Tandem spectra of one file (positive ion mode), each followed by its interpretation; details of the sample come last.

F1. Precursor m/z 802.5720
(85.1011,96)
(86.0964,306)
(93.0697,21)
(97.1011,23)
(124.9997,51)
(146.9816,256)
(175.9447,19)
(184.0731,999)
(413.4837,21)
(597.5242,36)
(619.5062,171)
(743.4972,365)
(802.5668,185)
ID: Tentative composition C45H82NNaO7P+. Likely class: Glycerophospholipids. Confidence 0.80. Elutes at 7.9 min.
Peak assignments: 85.1011 C6H13+ | 86.0964 C5H12N+ | 146.9816 C2H5NaO4P+ | 743.4972 C42H73NaO7P+ | 802.5668 C45H82NNaO7P+ precursor

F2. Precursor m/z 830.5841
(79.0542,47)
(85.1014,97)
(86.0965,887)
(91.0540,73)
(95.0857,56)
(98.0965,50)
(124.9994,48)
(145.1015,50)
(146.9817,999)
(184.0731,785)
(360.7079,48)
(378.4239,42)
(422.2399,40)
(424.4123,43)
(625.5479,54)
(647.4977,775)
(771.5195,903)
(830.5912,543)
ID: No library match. Formula: undetermined. By mass alone: 145.1015 C11H13+, 98.0965 C6H12N+, 95.0857 C7H11+, 91.0540 C7H7+, 86.0965 C5H12N+, 85.1014 C6H13+. Elutes at 8.0 min.

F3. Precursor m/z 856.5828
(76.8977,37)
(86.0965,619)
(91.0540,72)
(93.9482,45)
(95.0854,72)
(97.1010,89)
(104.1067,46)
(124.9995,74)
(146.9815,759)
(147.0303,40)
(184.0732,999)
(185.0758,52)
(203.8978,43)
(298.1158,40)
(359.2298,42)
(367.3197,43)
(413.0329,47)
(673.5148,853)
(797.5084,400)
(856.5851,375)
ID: Likely the lipid PC 42:9 (C50H82NO8P, [M+H]+). A better scan would help confirm this. Confidence 0.86. Elutes at 8.0 min.
Peak assignments: 86.0965 C5H12N+ | 91.0540 C7H7+ | 95.0854 C7H11+ | 97.1010 C7H13+ | 104.1067 C5H14NO+ | 124.9995 C2H6O4P+ | 367.3197 C23H43O3+ | 797.5084 C47H74O8P+ | 856.5851 C50H83NO8P+ precursor

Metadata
Organism: Tunicata
Instrument: 6545 Q-TOF LC/MS
Preparation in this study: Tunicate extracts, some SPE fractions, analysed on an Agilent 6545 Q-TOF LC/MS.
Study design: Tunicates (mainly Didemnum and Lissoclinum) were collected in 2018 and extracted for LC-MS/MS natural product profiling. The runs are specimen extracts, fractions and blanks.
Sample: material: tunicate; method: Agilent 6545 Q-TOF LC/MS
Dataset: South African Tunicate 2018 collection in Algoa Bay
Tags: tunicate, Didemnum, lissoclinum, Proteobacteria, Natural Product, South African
